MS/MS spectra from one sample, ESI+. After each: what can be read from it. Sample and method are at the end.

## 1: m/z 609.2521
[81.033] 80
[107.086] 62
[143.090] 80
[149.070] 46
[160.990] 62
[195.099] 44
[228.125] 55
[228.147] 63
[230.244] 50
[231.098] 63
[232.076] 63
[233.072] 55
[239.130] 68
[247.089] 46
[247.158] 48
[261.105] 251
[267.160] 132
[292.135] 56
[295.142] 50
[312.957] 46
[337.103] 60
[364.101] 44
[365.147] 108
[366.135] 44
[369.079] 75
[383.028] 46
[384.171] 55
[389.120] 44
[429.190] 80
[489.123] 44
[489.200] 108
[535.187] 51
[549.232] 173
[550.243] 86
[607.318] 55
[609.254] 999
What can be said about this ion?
Tentative composition C28H42NaO13+. A better scan would help confirm this. Observed at 4.6 min.

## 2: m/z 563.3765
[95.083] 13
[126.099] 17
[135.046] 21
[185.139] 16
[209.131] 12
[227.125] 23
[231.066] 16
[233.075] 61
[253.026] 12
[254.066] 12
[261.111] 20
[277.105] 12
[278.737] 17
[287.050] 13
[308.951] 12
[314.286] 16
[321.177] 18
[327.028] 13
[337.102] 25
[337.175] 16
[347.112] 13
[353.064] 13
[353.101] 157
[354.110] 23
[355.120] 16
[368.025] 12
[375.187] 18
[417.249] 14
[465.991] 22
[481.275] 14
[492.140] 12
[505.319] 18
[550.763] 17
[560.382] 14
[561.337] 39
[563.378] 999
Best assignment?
Ion formula C27H56NaO10+; adduct and structure open. Another ion of the same compound would help confirm this. Observed at 4.6 min.

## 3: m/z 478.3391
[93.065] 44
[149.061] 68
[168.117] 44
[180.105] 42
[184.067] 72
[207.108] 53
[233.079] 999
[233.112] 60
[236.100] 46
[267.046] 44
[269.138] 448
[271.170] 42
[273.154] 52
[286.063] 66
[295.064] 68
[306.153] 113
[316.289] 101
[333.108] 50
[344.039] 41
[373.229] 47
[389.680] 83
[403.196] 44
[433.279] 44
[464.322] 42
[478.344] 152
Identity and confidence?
Tentative composition C24H48NO8+. A better scan would help confirm this. Observed at 4.7 min.

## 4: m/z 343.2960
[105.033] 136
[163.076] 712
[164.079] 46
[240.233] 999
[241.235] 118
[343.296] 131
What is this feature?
Tentative composition C19H39N2O3+. A better scan would help confirm this. Observed at 4.5 min.

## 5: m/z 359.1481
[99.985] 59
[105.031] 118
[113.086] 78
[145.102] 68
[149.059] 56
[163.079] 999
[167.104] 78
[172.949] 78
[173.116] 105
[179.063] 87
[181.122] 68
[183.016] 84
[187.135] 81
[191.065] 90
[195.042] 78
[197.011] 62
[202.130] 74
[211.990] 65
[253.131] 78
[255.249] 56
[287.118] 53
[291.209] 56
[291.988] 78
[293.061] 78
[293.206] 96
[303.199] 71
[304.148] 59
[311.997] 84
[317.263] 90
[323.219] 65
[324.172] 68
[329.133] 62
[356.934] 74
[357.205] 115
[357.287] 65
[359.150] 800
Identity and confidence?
Ion formula C20H23O6+; adduct and structure open. A better scan would help confirm this. Much of the strong signal is not assigned to this ion. Observed at 4.8 min.

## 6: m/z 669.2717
[119.086] 21 "C9H11+"
[129.067] 26
[143.083] 20
[169.101] 52 "C13H13+"
[170.104] 19
[184.133] 23
[185.131] 17
[192.152] 14
[227.145] 63
[228.148] 19
[245.158] 15
[282.744] 17
[287.157] 20
[288.168] 25 "C16H25NaO3+•"
[331.178] 18
[337.071] 17 "C19H13O6+"
[337.105] 136
[338.110] 70 "C27H14+•"
[339.118] 15
[353.103] 159
[354.107] 26
[356.113] 14
[369.014] 17
[369.170] 31
[403.958] 15
[429.185] 21
[489.214] 44 "C19H37O14+"
[490.220] 16
[549.225] 42
[550.230] 38
[609.254] 129
[610.257] 38
[611.007] 16
[666.256] 16
[666.420] 21
[669.274] 999 "precursor"
Which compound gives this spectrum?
Tentative composition C30H46NaO15+. A better scan would help confirm this. Estimated probability 0.80. Observed at 4.6 min.

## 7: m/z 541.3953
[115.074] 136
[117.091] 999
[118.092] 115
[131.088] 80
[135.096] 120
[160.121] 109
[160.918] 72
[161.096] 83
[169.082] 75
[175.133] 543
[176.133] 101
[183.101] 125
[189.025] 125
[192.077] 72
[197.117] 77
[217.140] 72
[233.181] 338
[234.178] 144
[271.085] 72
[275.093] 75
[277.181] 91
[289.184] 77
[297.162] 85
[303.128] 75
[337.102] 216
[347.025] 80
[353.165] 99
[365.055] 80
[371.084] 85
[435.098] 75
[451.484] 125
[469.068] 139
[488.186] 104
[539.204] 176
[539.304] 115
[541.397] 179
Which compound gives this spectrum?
Likely PPG (9), CC(O)COC(C)COC(C)COC(C)COC(C)COC(C)COC(C)COC(C)COC(C)CO (C27H56O10, [M+H]+). Observed at 4.6 min.

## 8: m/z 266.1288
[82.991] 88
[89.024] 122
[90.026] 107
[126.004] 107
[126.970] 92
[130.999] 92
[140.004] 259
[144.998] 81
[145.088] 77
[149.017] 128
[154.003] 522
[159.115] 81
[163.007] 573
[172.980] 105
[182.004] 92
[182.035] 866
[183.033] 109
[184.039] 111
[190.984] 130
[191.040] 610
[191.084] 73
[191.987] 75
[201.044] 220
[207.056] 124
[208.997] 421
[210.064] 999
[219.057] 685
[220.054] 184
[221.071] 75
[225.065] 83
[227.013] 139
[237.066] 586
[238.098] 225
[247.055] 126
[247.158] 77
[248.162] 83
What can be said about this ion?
Mass differences fit C2H4 to 238.098, C3H9N to 207.056. Observed at 4.7 min.

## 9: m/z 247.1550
[89.023] 999 "C3H5O3+"
[107.033] 42
[117.017] 129 "C4H5O4+"
[135.029] 88 "C4H7O5+"
[145.087] 217
[173.081] 116 "C8H13O4+"
[191.091] 114 "C8H15O5+"
[215.023] 41
Which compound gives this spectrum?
Likely formula C12H22O5 ([M+H]+, ion C12H23O5+). A better scan would help confirm this. Estimated probability 0.80. Observed at 4.7 min.
Structure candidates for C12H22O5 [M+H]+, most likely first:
- dibutyl (s)-malate, CCCCOC(=O)CC(O)C(=O)OCCCC, p=13%
- butyl 2-(2-butoxy-2-oxoethoxy)acetate, CCCCOC(=O)COCC(=O)OCCCC, p=4%
- none of these, p=83%

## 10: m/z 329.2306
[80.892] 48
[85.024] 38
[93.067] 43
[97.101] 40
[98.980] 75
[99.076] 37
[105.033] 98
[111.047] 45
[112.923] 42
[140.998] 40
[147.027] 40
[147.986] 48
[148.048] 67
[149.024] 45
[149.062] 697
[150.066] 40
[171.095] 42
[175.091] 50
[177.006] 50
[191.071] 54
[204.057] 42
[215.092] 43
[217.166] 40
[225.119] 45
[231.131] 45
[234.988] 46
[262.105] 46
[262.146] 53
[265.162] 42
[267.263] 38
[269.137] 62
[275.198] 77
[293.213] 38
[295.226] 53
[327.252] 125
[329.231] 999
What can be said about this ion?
Tentative composition C18H33O5+. The call may need more than this one scan. Observed at 4.8 min.

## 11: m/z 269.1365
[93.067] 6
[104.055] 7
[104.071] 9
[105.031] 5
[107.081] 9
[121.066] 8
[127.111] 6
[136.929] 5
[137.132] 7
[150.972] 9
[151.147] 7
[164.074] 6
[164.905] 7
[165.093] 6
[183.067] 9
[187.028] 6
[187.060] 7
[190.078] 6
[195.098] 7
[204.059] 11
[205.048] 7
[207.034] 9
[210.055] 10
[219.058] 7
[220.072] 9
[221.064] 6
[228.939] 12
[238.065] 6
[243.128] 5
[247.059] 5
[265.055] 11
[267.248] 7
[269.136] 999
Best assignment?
Tentative composition C12H22NaO5+. Another ion of the same compound would help confirm this. Observed at 4.7 min.

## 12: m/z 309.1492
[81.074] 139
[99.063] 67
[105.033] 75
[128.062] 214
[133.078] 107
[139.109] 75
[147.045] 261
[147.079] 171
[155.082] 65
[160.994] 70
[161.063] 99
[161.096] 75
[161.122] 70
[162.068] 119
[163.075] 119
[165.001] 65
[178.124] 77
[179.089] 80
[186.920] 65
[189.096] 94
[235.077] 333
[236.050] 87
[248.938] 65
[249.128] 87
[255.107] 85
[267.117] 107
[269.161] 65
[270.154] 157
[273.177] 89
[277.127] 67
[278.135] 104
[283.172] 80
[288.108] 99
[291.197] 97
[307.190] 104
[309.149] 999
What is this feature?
Tentative composition C20H21O3+. A better scan would help confirm this. Observed at 4.7 min.

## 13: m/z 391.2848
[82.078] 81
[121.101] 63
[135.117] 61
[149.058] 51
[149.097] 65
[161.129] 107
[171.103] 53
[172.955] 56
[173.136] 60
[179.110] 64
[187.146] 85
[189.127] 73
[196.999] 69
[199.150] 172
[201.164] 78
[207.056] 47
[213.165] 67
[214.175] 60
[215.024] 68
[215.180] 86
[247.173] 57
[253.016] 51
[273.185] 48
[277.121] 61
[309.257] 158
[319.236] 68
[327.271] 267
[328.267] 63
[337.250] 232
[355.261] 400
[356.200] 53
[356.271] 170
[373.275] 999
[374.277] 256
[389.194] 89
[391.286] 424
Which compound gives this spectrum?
Ion formula C24H39O4+; adduct and structure open. A better scan would help confirm this. Observed at 4.8 min.

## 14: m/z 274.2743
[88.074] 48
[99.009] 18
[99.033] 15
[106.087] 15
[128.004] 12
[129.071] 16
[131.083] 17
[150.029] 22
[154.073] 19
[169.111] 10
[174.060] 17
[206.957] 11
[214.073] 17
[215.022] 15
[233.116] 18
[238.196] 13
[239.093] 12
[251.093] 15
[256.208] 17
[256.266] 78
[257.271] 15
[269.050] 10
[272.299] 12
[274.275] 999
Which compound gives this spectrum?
Ion formula C16H36NO2+; adduct and structure open. Observed at 4.6 min.

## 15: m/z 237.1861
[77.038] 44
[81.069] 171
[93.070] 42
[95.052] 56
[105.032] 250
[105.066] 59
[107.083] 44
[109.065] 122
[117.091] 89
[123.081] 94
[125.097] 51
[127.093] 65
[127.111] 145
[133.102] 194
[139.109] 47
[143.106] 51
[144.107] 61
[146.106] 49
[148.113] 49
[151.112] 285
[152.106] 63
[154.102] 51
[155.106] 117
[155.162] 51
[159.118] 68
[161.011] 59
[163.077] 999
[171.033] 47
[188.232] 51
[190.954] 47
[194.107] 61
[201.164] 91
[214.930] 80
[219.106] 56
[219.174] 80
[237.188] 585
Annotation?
Fragments with one fitting formula: 125.097 C8H13O+, 123.081 C8H11O+, 109.065 C7H9O+, 81.069 C6H9+. Observed at 4.7 min.

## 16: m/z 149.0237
[77.037] 91
[95.048] 32
[105.034] 683 "C7H5O+"
[116.096] 36
[121.032] 144
[122.037] 36
[149.023] 999 "precursor"
Which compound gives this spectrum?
Ion formula C8H5O3+; adduct and structure open. A better scan would help confirm this. Estimated probability 0.94. Observed at 4.6 min.

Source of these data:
Source: Homo sapiens
Mass spectrometer: maXis
Preparation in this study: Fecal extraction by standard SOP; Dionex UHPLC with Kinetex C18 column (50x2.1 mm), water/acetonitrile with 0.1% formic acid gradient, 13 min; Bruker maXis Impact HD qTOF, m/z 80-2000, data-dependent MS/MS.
Material: feces
Title: Danone fermentation study
